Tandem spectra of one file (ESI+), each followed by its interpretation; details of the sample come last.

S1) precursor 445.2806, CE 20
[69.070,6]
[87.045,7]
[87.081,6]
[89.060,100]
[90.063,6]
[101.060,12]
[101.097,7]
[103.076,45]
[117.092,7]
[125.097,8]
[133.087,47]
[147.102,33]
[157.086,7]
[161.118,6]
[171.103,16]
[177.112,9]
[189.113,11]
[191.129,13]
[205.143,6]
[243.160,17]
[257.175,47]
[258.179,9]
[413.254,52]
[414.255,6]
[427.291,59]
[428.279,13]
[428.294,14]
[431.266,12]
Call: C23H41O8+; most likely C23H40O8 as [M+H]+. No structure assigned. Another ion of the same compound would help confirm this. Estimated probability 0.82. Elutes at 2.1 min.
Annotated peaks: 431.266: C22H39O8+; 413.254: C22H37O7+; 257.175: C14H25O4+; 243.160: C13H23O4+; 205.143: C10H21O4+; 191.129: C9H19O4+; 189.113: C9H17O4+; 177.112: C8H17O4+; 171.103: C9H15O3+; 161.118: C8H17O3+; 157.086: C8H13O3+; 147.102: C7H15O3+; 133.087: C6H13O3+; 125.097: C8H13O+; 117.092: C6H13O2+; 103.076: C5H11O2+; 101.097: C6H13O+; 101.060: C5H9O2+; 89.060: C4H9O2+; 87.081: C5H11O+; 87.045: C4H7O2+; 69.070: C5H9+

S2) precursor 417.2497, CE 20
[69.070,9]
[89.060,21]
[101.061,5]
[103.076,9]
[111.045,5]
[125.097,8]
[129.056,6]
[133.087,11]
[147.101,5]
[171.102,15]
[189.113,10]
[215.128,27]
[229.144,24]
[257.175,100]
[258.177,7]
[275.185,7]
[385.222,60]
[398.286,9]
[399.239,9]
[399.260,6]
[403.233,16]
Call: C21H37O8+; most likely C21H36O8 as [M+H]+. No structure assigned. Another ion of the same compound would help confirm this. Estimated probability 0.88. Elutes at 2.2 min.
Annotated peaks: 403.233: C20H35O8+; 399.239: C21H35O7+; 385.222: C20H33O7+; 275.185: C14H27O5+; 257.175: C14H25O4+; 229.144: C12H21O4+; 215.128: C11H19O4+; 189.113: C9H17O4+; 171.102: C9H15O3+; 147.101: C7H15O3+; 133.087: C6H13O3+; 129.056: C6H9O3+; 125.097: C8H13O+; 111.045: C6H7O2+; 103.076: C5H11O2+; 101.061: C5H9O2+; 89.060: C4H9O2+; 69.070: C5H9+

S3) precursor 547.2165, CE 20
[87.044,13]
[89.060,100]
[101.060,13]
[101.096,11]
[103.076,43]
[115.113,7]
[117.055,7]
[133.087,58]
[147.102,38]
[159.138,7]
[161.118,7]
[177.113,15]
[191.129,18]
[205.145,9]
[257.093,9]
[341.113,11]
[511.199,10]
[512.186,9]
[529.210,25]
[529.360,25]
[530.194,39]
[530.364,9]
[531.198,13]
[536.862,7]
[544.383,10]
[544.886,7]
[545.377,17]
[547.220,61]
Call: Losses from the precursor: NH3 to 530.194, H2O to 529.210. Low-mass fragments fit 89.060 C4H9O2+, 87.044 C4H7O2+. Commonly read as 89.060 (polyethylene glycol unit), though other structures fit. Ranked ion formulas (unconfirmed): C29H31N4O7+ (score 0.16, explains 87%); C27H32N4NaO7+ (score 0.16, explains 87%). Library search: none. Elutes at 2.2 min.

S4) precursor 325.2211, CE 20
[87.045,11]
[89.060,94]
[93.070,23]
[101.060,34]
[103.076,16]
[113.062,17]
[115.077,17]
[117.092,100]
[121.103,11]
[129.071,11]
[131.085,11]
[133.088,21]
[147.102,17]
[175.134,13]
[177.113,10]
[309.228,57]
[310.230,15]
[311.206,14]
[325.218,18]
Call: C15H33O7+; most likely C15H32O7 as [M+H]+. No structure assigned. Class: Organooxygen compounds. Estimated probability 0.78. Elutes at 2.2 min.
Annotated peaks: 311.206: C14H31O7+; 177.113: C8H17O4+; 175.134: C9H19O3+; 147.102: C7H15O3+; 133.088: C6H13O3+; 131.085: C10H11+; 129.071: C10H9+; 121.103: C9H13+; 117.092: C6H13O2+; 115.077: C6H11O2+; 113.062: C6H9O2+; 103.076: C5H11O2+; 101.060: C5H9O2+; 93.070: C7H9+; 89.060: C4H9O2+; 87.045: C4H7O2+

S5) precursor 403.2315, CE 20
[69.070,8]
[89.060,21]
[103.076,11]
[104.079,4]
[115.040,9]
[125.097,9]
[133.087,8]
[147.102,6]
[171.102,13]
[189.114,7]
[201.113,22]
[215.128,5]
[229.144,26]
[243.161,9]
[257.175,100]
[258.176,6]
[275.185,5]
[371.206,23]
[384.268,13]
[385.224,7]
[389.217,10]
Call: Tentative composition C20H35O8+. Estimated probability 0.54. Elutes at 2.3 min.
Possible structures for C20H34O8 [M+H]+ (probability): 0.12 CC(C)(COC(=O)CCCCCCCC(=O)O)COC(=O)CCCCC(=O)O (in silico); 0.88 other
Annotated peaks: 389.217: C19H33O8+; 385.224: C20H33O7+; 371.206: C19H31O7+; 275.185: C14H27O5+; 257.175: C14H25O4+; 243.161: C13H23O4+; 229.144: C12H21O4+; 215.128: C11H19O4+; 201.113: C10H17O4+; 189.114: C9H17O4+; 171.102: C9H15O3+; 147.102: C7H15O3+; 133.087: C6H13O3+; 125.097: C8H13O+; 115.040: C5H7O3+; 103.076: C5H11O2+; 89.060: C4H9O2+; 69.070: C5H9+

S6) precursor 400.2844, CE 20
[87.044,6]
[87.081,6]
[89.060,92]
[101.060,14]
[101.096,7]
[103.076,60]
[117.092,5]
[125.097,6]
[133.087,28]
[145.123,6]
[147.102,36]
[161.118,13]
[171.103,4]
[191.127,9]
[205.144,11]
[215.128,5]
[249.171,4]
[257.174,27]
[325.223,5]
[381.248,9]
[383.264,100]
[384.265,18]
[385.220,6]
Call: Low-mass fragments fit 89.060 C4H9O2+, 87.044 C4H7O2+. Commonly read as 89.060 (polyethylene glycol unit), though other structures fit. No formula scored well. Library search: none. Elutes at 2.3 min.

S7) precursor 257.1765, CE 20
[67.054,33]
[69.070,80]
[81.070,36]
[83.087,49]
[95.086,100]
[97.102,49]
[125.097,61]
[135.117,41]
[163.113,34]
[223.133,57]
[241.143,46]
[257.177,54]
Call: C14H25O4+; most likely C14H24O4 as [M+H]+. No structure assigned. This scan alone may not settle the call. Estimated probability 0.81. Elutes at 2.3 min.
Possible structures for C14H24O4 [M+H]+ (probability): 0.27 1,7-dioxacyclohexadecane-8,16-dione, O=C1CCCCCCCC(=O)OCCCCCO1; 0.22 3,3-dimethyl-1,5-dioxacyclotetradecane-6,14-dione, CC1(C)COC(=O)CCCCCCCC(=O)OC1; 0.51 other
Annotated peaks: 257.177: precursor; 241.143: C13H21O4+; 223.133: C13H19O3+; 163.113: C11H15O+; 135.117: C10H15+; 125.097: C8H13O+; 97.102: C7H13+; 95.086: C7H11+; 83.087: C6H11+; 81.070: C6H9+; 69.070: C5H9+; 67.054: C5H7+

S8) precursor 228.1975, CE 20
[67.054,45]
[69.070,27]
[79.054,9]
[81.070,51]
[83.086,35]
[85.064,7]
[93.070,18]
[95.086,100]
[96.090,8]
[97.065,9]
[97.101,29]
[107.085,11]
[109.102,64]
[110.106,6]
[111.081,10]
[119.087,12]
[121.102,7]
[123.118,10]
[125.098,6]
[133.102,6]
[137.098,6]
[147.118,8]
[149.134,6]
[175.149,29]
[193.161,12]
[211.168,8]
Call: Composition C13H26NO2+; not identified further. This scan alone may not settle the call. Estimated probability 0.94. Elutes at 2.4 min.
Annotated peaks: 211.168: C13H23O2+; 193.161: C13H21O+; 175.149: C13H19+; 149.134: C11H17+; 147.118: C11H15+; 133.102: C10H13+; 125.098: C8H13O+; 123.118: C9H15+; 121.102: C9H13+; 119.087: C9H11+; 111.081: C7H11O+; 109.102: C8H13+; 107.085: C8H11+; 97.101: C7H13+; 97.065: C6H9O+; 95.086: C7H11+; 93.070: C7H9+; 85.064: C5H9O+; 83.086: C6H11+; 81.070: C6H9+; 79.054: C6H7+; 69.070: C5H9+; 67.054: C5H7+

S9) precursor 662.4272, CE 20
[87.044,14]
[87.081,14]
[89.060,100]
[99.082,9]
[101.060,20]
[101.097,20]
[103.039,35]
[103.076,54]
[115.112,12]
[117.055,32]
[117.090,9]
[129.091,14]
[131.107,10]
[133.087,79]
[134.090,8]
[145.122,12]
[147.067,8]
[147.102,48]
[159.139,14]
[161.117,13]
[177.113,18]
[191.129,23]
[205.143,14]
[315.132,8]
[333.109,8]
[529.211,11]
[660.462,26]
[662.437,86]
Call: Low-mass fragments fit 89.060 C4H9O2+, 87.044 C4H7O2+. Commonly read as 89.060 (polyethylene glycol unit), though other structures fit. No formula scored well. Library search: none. Elutes at 2.4 min.

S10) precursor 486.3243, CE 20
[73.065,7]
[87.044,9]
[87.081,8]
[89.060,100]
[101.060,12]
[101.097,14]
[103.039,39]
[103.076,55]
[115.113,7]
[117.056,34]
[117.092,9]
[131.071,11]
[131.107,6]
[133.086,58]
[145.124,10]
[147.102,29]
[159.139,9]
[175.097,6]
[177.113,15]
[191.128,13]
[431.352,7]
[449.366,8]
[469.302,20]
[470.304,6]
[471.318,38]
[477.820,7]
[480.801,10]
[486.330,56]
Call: Low-mass fragments fit 89.060 C4H9O2+, 87.044 C4H7O2+. Commonly read as 89.060 (polyethylene glycol unit), though other structures fit. No formula scored well. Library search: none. Elutes at 2.4 min.

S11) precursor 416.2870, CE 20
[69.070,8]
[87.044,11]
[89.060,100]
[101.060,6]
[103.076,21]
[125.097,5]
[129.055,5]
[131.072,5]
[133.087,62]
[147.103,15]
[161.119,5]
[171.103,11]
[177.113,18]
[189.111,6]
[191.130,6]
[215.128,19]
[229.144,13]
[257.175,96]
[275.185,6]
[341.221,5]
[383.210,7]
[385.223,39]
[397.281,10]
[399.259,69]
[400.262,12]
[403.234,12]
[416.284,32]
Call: C18H42NO9+; most likely C18H38O9 as [M+NH4]+. No structure assigned. Class: Organooxygen compounds. This scan alone may not settle the call. Estimated probability 0.86. Elutes at 2.4 min.
Possible structures for C18H38O9 [M+NH4]+ (probability): 0.17 COCCOCCOCCOCCOCCOCCOCCOCCOC; 0.07 COCCOCCOCCOCCOCCOCCOCCOCCCO; 0.76 other
Annotated peaks: 416.284: precursor; 399.259: C18H39O9+; 215.128: C11H19O4+; 191.130: C9H19O4+; 189.111: C9H17O4+; 177.113: C8H17O4+; 171.103: C9H15O3+; 161.119: C8H17O3+; 147.103: C7H15O3+; 133.087: C6H13O3+; 131.072: C6H11O3+; 129.055: C6H9O3+; 125.097: C8H13O+; 103.076: C5H11O2+; 101.060: C5H9O2+; 89.060: C4H9O2+; 87.044: C4H7O2+; 69.070: C5H9+

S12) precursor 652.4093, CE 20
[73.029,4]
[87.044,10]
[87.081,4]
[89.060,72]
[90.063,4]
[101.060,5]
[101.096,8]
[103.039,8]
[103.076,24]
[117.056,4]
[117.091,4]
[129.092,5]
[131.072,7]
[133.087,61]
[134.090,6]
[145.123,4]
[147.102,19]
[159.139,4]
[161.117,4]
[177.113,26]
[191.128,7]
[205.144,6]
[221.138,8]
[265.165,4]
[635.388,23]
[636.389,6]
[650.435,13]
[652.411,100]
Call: Likely HO-PEG14-OH, OCCOCCOCCOCCOCCOCCOCCOCCOCCOCCOCCOCCOCCOCCO (C28H58O15, [M+NH4]+). Class: Organooxygen compounds. Estimated probability 0.81. The spectrum may be mixed. Elutes at 2.4 min.
Possible structures for C28H58O15 [M+NH4]+ (probability): 0.81 HO-PEG14-OH, OCCOCCOCCOCCOCCOCCOCCOCCOCCOCCOCCOCCOCCOCCO; 0.19 other
Annotated peaks: 652.411: precursor; 635.388: C28H59O15+; 265.165: C12H25O6+; 221.138: C10H21O5+; 205.144: C10H21O4+; 191.128: C9H19O4+; 177.113: C8H17O4+; 161.117: C8H17O3+; 159.139: C9H19O2+; 147.102: C7H15O3+; 145.123: C8H17O2+; 133.087: C6H13O3+; 131.072: C6H11O3+; 129.092: C7H13O2+; 117.091: C6H13O2+; 117.056: C5H9O3+; 103.076: C5H11O2+; 103.039: C4H7O3+; 101.096: C6H13O+; 101.060: C5H9O2+; 89.060: C4H9O2+; 87.081: C5H11O+; 87.044: C4H7O2+; 73.029: C3H5O2+

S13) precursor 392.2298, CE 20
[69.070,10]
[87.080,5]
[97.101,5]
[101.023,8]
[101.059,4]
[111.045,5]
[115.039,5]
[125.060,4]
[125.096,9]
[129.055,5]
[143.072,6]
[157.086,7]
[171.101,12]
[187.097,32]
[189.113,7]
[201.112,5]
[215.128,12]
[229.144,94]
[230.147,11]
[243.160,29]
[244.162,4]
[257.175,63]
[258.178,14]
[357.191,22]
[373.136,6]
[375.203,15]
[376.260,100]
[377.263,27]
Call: Losses from the precursor: NH3 to 375.203, H2O + NH3 to 357.191. Low-mass fragments fit 97.101 C7H13+, 69.070 C5H9+. No formula scored well. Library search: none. Elutes at 2.5 min.

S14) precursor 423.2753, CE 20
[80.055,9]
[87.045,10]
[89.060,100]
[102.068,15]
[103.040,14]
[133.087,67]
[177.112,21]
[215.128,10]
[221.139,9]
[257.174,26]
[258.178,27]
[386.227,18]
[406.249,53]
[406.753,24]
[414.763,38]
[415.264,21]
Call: Losses from the precursor: NH3 to 406.249. Low-mass fragments fit 89.060 C4H9O2+, 87.045 C4H7O2+. Commonly read as 89.060 (polyethylene glycol unit), though other structures fit. No formula scored well. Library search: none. Elutes at 2.5 min.

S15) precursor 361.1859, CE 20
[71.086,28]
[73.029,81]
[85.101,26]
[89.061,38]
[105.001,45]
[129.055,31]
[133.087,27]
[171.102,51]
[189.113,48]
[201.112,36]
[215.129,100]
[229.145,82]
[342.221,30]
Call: Tentative composition C15H30NaO8+. Another ion of the same compound would help confirm this. Estimated probability 0.65. Elutes at 2.5 min.
Annotated peaks: 229.145: C12H21O4+; 215.129: C11H19O4+; 189.113: C9H17O4+; 171.102: C9H15O3+; 133.087: C6H13O3+; 129.055: C6H9O3+; 89.061: C4H9O2+; 85.101: C6H13+; 73.029: C3H5O2+; 71.086: C5H11+

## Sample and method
Source: Homo sapiens
MS platform: Bruker Impact II QqTOF
Preparation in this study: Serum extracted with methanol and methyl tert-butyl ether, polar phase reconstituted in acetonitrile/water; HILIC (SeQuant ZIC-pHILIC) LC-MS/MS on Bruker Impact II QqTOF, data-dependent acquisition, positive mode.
Run details: clinical group: compensated NAFLD-related cirrhosis; material: serum; method: HILIC; SeQuant ZIC-pHILIC Column; Bruker Impact II QqTOF; chromatography: HILIC; SeQuant ZIC-pHILIC Column
Project: Cirrhosis-related metabolomics study
Repository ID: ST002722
